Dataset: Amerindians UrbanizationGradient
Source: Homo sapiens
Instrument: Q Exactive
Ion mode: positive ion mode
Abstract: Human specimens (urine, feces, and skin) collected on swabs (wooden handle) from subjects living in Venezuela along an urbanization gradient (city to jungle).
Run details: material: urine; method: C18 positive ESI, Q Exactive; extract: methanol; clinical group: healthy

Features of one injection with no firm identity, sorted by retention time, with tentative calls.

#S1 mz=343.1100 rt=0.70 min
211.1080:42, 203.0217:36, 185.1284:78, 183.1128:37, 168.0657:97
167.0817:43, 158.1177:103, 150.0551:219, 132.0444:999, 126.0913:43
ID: By mass alone: 158.1177 C8H16NO2+. Ranked ion formulas (unconfirmed): C12H20N2NaO8+ (score 0.12, explains 93%). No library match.

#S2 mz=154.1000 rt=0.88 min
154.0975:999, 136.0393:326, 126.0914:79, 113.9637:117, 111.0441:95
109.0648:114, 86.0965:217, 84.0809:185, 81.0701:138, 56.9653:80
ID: Likely formula C7H11N3O ([M+H]+, ion C7H12N3O+).

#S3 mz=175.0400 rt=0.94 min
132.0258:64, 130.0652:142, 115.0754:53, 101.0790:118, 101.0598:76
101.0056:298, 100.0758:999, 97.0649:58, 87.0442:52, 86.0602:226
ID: By mass alone: 101.0598 C5H9O2+, 100.0758 C5H10NO+, 97.0649 C6H9O+, 86.0602 C4H8NO+. No confident formula. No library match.
